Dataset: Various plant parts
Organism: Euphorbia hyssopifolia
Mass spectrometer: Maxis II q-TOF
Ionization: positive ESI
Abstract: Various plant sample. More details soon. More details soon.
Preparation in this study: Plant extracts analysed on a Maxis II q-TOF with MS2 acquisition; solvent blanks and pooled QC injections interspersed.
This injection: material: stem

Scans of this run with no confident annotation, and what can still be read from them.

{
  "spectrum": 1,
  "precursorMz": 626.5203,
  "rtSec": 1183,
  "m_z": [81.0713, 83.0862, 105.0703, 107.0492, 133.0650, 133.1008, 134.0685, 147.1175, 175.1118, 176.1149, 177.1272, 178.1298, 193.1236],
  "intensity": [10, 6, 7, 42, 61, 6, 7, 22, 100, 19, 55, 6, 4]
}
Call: Fragments with one fitting formula: 83.0862 C6H11+, 81.0713 C6H9+.

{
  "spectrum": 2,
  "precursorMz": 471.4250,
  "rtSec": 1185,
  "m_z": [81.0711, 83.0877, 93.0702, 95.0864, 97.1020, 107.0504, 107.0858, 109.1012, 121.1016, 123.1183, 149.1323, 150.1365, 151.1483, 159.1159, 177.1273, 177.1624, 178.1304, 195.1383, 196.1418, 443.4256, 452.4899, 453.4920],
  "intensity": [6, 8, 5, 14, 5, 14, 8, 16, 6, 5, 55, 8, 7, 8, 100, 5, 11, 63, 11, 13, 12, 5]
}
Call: Candidate ion formulas, none certain: C32H55O2+ 0.14; C26H55N4O3+ 0.09. Fragments with one fitting formula: 95.0864 C7H11+, 81.0711 C6H9+.

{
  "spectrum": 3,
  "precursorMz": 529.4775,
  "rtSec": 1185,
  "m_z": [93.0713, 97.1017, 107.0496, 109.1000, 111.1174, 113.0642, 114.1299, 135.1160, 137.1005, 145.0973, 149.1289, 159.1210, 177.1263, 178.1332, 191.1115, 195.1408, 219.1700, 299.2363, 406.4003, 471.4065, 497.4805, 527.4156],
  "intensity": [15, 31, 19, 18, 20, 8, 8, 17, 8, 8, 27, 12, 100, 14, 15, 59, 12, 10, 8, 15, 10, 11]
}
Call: Fragments with one fitting formula: 111.1174 C8H15+, 97.1017 C7H13+, 93.0713 C7H9+.

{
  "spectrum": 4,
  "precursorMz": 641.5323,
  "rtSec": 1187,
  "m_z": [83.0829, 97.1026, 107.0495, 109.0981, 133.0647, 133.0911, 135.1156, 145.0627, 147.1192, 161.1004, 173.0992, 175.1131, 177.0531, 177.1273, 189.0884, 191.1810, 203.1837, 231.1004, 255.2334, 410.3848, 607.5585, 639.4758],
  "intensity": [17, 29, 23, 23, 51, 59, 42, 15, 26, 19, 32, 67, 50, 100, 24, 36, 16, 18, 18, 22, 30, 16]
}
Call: Ion C43H70NaO2+, likely [M+Na]+ of C43H70O2; structure open. This ion alone may not settle the call. Confidence 0.90.

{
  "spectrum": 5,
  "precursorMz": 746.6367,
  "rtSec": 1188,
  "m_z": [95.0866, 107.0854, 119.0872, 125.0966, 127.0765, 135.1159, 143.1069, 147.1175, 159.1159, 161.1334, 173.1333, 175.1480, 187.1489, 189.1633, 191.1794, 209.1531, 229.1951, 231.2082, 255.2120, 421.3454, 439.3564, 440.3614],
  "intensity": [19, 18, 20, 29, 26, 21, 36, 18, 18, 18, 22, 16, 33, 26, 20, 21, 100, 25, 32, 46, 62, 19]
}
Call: Ion formula probably C46H84NO6+. Confidence 0.65.

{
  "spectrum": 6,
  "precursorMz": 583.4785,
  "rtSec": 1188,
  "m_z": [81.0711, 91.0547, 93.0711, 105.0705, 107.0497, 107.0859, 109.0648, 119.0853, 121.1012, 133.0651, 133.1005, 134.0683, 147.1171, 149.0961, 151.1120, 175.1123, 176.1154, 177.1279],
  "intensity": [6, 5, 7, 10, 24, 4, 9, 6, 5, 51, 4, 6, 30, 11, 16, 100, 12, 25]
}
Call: Fragments with one fitting formula: 93.0711 C7H9+, 81.0711 C6H9+.

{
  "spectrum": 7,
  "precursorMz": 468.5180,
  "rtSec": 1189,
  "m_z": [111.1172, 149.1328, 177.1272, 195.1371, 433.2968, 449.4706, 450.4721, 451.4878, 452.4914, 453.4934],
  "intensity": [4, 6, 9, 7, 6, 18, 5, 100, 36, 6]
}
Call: Ion C31H66NO+, likely [M+NH4]+ of C31H62O; structure open. Confidence 0.84.

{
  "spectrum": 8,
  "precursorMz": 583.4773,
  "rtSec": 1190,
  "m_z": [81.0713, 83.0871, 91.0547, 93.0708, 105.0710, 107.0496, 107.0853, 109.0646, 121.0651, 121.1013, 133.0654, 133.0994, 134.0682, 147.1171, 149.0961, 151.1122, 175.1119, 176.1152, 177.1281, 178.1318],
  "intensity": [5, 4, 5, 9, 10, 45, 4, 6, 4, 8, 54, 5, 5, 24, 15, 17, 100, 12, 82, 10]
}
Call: Fragments with one fitting formula: 93.0708 C7H9+, 81.0713 C6H9+.

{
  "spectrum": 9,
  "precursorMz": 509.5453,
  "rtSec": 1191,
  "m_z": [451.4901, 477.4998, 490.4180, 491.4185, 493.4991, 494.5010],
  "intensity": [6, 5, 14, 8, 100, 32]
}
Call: Ion formula probably C33H69N2O+. This ion alone may not settle the call. Much of the strong signal is not assigned to this ion.

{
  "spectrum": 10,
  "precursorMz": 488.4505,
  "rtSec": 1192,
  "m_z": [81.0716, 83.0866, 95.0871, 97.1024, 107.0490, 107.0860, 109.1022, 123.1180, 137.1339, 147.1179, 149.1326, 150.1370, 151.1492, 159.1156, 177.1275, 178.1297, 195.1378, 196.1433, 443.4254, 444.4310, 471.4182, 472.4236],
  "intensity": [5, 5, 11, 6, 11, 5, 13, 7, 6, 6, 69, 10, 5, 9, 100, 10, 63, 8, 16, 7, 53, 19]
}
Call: Ion formula probably C32H58NO2+. Confidence 0.65.

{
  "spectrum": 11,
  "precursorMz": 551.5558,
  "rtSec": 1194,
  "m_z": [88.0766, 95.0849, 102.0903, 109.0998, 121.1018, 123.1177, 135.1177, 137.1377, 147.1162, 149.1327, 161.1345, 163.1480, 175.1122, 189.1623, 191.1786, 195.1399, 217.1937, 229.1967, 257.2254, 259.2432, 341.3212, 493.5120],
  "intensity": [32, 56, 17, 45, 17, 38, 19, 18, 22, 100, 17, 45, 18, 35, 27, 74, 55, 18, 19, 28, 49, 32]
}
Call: Fragments with one fitting formula: 135.1177 C10H15+, 88.0766 C4H10NO+.

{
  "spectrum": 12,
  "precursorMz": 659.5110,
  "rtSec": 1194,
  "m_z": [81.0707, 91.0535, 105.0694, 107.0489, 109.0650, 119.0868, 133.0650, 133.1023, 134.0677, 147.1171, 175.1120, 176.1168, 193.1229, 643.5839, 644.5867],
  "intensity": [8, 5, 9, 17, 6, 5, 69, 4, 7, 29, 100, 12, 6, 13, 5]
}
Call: Candidate ion formulas, none certain: C36H72N2O6P+ 0.09. Fragments with one fitting formula: 81.0707 C6H9+.

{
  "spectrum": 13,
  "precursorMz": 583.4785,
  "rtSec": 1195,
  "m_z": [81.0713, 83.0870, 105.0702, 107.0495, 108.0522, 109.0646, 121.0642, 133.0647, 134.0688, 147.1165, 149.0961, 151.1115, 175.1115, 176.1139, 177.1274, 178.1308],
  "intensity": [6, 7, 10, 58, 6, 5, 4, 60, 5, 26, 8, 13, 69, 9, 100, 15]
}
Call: Fragments with one fitting formula: 83.0870 C6H11+, 81.0713 C6H9+.

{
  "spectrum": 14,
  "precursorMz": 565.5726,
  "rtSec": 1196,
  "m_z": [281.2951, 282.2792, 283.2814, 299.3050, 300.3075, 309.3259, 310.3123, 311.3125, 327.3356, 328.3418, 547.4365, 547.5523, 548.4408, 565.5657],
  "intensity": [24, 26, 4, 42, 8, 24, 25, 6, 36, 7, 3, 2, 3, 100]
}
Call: [M+H]+ of C36H72N2O2; probably N-[2-(hexadecanoylamino)ethyl]octadecanamide, CCCCCCCCCCCCCCCCCC(=O)NCCNC(=O)CCCCCCCCCCCCCCC or a near isomer. Confidence 0.71.
Possible structures for C36H72N2O2 [M+H]+ (probability): N-[2-(hexadecanoylamino)ethyl]octadecanamide, CCCCCCCCCCCCCCCCCC(=O)NCCNC(=O)CCCCCCCCCCCCCCC, p=0.71; not listed, p=0.29

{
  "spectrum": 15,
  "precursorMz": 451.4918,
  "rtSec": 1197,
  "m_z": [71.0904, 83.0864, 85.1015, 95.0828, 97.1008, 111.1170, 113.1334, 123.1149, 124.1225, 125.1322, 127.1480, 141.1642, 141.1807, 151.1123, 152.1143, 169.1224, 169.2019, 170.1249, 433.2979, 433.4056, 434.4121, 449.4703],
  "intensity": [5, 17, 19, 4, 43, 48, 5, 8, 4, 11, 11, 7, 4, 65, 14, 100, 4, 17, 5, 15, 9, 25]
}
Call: Ion formula probably C31H63O+.

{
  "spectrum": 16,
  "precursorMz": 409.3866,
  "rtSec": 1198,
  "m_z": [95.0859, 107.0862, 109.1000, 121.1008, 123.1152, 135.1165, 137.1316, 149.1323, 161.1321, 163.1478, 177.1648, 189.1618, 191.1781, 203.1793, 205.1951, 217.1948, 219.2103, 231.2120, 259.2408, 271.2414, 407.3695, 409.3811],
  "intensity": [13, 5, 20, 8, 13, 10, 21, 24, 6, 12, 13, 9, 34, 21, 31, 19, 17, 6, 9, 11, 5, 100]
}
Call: Composition C30H49+; not identified further. A better scan would help confirm this. Confidence 0.93.

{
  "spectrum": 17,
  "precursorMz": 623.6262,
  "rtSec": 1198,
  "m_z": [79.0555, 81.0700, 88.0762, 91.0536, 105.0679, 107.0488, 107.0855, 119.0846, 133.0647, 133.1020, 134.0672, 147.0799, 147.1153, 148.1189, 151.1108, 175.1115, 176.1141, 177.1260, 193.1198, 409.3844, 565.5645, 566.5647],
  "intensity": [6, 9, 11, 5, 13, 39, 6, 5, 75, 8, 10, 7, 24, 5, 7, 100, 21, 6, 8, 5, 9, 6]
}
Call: Fragments with one fitting formula: 88.0762 C4H10NO+, 79.0555 C6H7+.

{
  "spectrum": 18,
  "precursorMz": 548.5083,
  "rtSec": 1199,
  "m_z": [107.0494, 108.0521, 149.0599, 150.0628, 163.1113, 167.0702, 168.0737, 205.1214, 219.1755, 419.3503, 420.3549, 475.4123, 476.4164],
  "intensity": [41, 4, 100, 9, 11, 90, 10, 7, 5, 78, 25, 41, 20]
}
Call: [M+NH4]+ of C35H62O3; probably Irganox 1076, CCCCCCCCCCCCCCCCCCOC(=O)CCc1cc(C(C)(C)C)c(O)c(C(C)(C)C)c1 or a near isomer. Likely class: Fatty Acyls. Confidence 0.72.
Possible structures for C35H62O3 [M+NH4]+ (probability): Irganox 1076, CCCCCCCCCCCCCCCCCCOC(=O)CCc1cc(C(C)(C)C)c(O)c(C(C)(C)C)c1, p=0.72; octadecyl 3-(2,3-ditert-butyl-4-hydroxyphenyl)propanoate, CCCCCCCCCCCCCCCCCCOC(=O)CCc1ccc(O)c(C(C)(C)C)c1C(C)(C)C, p=0.05; not listed, p=0.23

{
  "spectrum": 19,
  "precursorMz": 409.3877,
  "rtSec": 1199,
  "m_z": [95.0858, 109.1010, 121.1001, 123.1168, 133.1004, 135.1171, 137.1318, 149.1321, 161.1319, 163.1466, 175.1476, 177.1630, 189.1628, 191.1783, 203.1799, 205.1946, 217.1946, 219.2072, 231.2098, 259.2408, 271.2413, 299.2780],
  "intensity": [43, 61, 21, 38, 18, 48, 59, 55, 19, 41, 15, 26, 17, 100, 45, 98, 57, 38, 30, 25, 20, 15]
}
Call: Ion formula probably C30H49+. A better scan would help confirm this. Confidence 0.89.

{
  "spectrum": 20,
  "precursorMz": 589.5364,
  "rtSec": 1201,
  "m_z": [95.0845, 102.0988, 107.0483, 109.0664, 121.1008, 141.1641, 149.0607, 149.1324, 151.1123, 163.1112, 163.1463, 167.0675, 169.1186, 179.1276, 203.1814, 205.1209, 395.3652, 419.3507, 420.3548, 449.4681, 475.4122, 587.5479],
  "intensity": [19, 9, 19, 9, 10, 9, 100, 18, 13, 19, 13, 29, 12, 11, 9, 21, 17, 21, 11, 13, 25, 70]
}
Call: Ion formula probably C37H69N2O3+. This ion alone may not settle the call. Confidence 0.82.

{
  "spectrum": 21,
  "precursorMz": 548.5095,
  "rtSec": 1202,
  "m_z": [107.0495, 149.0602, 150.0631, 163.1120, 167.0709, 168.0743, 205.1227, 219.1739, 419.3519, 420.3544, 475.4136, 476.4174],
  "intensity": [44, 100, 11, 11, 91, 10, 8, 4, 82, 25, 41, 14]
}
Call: [M+NH4]+ of C35H62O3; probably Irganox 1076, CCCCCCCCCCCCCCCCCCOC(=O)CCc1cc(C(C)(C)C)c(O)c(C(C)(C)C)c1 or a near isomer. Likely class: Fatty Acyls. Confidence 0.72.
Possible structures for C35H62O3 [M+NH4]+ (probability): Irganox 1076, CCCCCCCCCCCCCCCCCCOC(=O)CCc1cc(C(C)(C)C)c(O)c(C(C)(C)C)c1, p=0.72; octadecyl 3-(2,3-ditert-butyl-4-hydroxyphenyl)propanoate, CCCCCCCCCCCCCCCCCCOC(=O)CCc1ccc(O)c(C(C)(C)C)c1C(C)(C)C, p=0.05; not listed, p=0.23

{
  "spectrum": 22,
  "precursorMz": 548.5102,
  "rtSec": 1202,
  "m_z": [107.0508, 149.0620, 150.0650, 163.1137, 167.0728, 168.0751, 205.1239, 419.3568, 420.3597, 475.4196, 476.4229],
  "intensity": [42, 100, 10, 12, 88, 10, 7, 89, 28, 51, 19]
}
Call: Composition C35H66NO3+; not identified further.
